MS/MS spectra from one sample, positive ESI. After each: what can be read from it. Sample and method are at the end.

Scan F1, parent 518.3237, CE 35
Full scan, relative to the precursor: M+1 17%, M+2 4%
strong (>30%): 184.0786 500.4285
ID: Tentative composition C26H49NO7P+. A better scan would help confirm this. Some main peaks are unassigned, so the spectrum may be mixed. Retention time: 37.0 min.

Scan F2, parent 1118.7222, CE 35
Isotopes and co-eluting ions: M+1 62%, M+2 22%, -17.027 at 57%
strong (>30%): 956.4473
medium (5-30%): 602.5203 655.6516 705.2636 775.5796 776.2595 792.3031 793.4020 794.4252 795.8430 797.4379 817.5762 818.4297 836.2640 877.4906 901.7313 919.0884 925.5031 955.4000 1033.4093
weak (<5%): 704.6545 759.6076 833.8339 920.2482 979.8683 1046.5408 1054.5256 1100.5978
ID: Tentative composition C60H96N9O11+. Another ion of the same compound would help confirm this. Some main peaks are unassigned, so the spectrum may be mixed. Retention time: 32.2 min.

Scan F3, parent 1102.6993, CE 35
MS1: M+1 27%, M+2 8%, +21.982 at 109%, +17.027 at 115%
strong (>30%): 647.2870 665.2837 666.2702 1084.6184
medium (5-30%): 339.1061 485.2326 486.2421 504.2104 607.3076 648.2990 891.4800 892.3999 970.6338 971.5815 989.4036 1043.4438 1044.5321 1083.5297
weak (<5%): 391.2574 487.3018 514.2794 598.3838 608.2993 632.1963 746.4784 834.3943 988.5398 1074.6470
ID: Tentatively Aureobasidin A, CCC(C)C1NC(=O)C2CCCN2C(=O)C(Cc2ccccc2)N(C)C(=O)C(Cc2ccccc2)NC(=O)C(C(C)C)N(C)C(=O)C(C(C)CC)OC(=O)C(C(C)(C)O)N(C)C(=O)C(CC(C)C)NC(=O)C(C(C)C)N(C)C1=O or a related isomer (C60H92N8O11, [M+H]+). What was isolated is the M+1 isotope of that ion. Retention time: 35.8 min.

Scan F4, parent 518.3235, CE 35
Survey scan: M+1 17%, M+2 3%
strong (>30%): 184.0736 [C5H15NO4P+] 500.3877
ID: Tentatively the lipid LPC 18:3 (C26H48NO7P, [M+H]+). A better scan would help confirm this. Retention time: 37.0 min.

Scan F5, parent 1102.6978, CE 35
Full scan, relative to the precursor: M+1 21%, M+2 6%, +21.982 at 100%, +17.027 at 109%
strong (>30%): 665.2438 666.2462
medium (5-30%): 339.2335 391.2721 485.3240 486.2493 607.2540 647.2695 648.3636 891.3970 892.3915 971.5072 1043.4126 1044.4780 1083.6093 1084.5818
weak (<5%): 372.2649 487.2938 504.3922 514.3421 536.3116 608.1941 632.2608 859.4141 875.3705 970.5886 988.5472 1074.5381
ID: Tentatively Aureobasidin A, CCC(C)C1NC(=O)C2CCCN2C(=O)C(Cc2ccccc2)N(C)C(=O)C(Cc2ccccc2)NC(=O)C(C(C)C)N(C)C(=O)C(C(C)CC)OC(=O)C(C(C)(C)O)N(C)C(=O)C(CC(C)C)NC(=O)C(C(C)C)N(C)C1=O or a related isomer (C60H92N8O11, [M+H]+). What was isolated is the M+1 isotope of that ion. Retention time: 34.9 min.

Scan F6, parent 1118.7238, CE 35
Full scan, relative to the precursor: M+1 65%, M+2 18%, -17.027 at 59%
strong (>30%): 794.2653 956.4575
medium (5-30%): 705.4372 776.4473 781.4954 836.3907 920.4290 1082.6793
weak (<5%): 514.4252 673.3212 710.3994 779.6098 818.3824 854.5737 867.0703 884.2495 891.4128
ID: Tentative composition C60H96N9O11+. Another ion of the same compound would help confirm this. Some main peaks are unassigned, so the spectrum may be mixed. Retention time: 33.6 min.

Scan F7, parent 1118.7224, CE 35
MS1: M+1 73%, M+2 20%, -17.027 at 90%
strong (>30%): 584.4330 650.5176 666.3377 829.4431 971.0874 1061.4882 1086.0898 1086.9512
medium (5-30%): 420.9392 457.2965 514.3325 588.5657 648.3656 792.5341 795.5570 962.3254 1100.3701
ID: Tentative composition C60H96N9O11+. Another ion of the same compound would help confirm this. Some main peaks are unassigned, so the spectrum may be mixed. Retention time: 36.3 min.

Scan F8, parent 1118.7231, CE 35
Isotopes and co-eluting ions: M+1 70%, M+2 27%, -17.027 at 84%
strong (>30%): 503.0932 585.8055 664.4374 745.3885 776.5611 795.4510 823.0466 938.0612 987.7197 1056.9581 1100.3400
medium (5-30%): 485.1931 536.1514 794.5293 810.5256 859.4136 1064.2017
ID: Tentatively Aureobasidin A, CCC(C)C1NC(=O)C2CCCN2C(=O)C(Cc2ccccc2)N(C)C(=O)C(Cc2ccccc2)NC(=O)C(C(C)C)N(C)C(=O)C(C(C)CC)OC(=O)C(C(C)(C)O)N(C)C(=O)C(CC(C)C)NC(=O)C(C(C)C)N(C)C1=O or a related isomer (C60H92N8O11, [M+NH4]+). Another ion of the same compound would help confirm this. Retention time: 35.2 min.

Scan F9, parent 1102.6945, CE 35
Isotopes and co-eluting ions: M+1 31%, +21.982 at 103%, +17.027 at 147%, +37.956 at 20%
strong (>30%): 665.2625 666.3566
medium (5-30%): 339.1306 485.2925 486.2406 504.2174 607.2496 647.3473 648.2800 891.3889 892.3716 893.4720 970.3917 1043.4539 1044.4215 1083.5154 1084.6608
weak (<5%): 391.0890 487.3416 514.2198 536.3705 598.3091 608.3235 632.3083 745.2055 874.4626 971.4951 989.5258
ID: Tentatively Aureobasidin A, CCC(C)C1NC(=O)C2CCCN2C(=O)C(Cc2ccccc2)N(C)C(=O)C(Cc2ccccc2)NC(=O)C(C(C)C)N(C)C(=O)C(C(C)CC)OC(=O)C(C(C)(C)O)N(C)C(=O)C(CC(C)C)NC(=O)C(C(C)C)N(C)C1=O or a related isomer (C60H92N8O11, [M+H]+). What was isolated is the M+1 isotope of that ion. Retention time: 33.2 min.

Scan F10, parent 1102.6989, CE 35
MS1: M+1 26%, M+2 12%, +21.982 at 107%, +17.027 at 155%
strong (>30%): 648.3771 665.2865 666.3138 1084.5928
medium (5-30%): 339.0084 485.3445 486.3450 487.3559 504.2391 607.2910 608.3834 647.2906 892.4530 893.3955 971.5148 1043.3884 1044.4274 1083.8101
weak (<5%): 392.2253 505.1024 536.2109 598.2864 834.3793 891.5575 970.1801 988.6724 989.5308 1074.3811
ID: Tentatively Aureobasidin A, CCC(C)C1NC(=O)C2CCCN2C(=O)C(Cc2ccccc2)N(C)C(=O)C(Cc2ccccc2)NC(=O)C(C(C)C)N(C)C(=O)C(C(C)CC)OC(=O)C(C(C)(C)O)N(C)C(=O)C(CC(C)C)NC(=O)C(C(C)C)N(C)C1=O or a related isomer (C60H92N8O11, [M+H]+). What was isolated is the M+1 isotope of that ion. Retention time: 33.8 min.

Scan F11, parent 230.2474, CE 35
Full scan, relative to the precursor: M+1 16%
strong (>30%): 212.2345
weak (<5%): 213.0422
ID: Tentative composition C14H32NO+. Retention time: 33.8 min.

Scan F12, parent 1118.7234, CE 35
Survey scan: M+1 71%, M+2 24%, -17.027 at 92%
strong (>30%): 794.4297 956.3458
medium (5-30%): 522.2838 608.1951 665.4532 776.5801 779.5161 792.4374 793.5104 884.3270 954.2079 955.4696 1082.6672 1100.7090 [C60H94N9O10+ loss of H2O]
weak (<5%): 376.2169 435.4104 501.8431 596.4700 670.4801 775.3250 795.5928 831.4160 920.0389 920.7679 1064.9214 1080.3307 1086.1235 1091.8762
ID: Tentative composition C60H96N9O11+. Another ion of the same compound would help confirm this. Retention time: 33.0 min.

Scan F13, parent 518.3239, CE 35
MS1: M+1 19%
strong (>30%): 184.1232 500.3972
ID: Tentatively the lipid LPC 18:3 (C26H48NO7P, [M+H]+). A better scan would help confirm this. Retention time: 36.9 min.

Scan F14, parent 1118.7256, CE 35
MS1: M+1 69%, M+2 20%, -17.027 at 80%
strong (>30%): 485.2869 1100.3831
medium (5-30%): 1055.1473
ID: Tentative composition C60H96N9O11+. Another ion of the same compound would help confirm this. Some main peaks are unassigned, so the spectrum may be mixed. Retention time: 36.2 min.

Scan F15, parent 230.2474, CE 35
strong (>30%): 212.2359 [C14H30N+ loss of H2O]
ID: Tentative composition C14H32NO+. A better scan would help confirm this. Retention time: 33.8 min.
Ranked candidates for C14H31NO [M+H]+: 14-aminotetradecan-1-ol, NCCCCCCCCCCCCCCO: 0.27 | 12-(dimethylamino)dodecan-6-ol, CCCCCC(O)CCCCCCN(C)C: 0.07 | none of these: 0.66

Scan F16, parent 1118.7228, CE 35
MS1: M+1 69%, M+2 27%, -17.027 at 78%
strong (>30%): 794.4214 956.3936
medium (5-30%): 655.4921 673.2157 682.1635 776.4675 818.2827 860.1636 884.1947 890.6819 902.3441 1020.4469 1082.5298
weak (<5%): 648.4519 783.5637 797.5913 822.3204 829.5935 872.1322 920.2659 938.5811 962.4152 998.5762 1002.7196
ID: Tentative composition C60H96N9O11+. Another ion of the same compound would help confirm this. Some main peaks are unassigned, so the spectrum may be mixed. Retention time: 34.5 min.

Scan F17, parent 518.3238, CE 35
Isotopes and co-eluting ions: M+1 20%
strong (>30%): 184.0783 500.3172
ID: Tentative composition C26H49NO7P+. A better scan would help confirm this. Some main peaks are unassigned, so the spectrum may be mixed. Retention time: 37.0 min.

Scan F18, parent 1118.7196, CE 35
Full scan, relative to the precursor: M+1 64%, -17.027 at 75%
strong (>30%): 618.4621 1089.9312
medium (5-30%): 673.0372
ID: Tentative composition C60H96N9O11+. Another ion of the same compound would help confirm this. Retention time: 31.8 min.

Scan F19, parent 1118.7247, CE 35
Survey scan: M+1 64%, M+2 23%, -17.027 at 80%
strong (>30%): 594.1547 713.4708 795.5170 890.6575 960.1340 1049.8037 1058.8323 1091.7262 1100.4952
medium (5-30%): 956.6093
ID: Tentative composition C60H96N9O11+. Another ion of the same compound would help confirm this. Some main peaks are unassigned, so the spectrum may be mixed. Retention time: 35.9 min.

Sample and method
Species named by the depositors: Brassica oleracea var. capitata
MS platform: LTQ-FT (Thermo Fisher Scientific)
Sample metadata: cultivar: T-767; organism: Brassica oleracea var. capitata; tissue: leaf
Data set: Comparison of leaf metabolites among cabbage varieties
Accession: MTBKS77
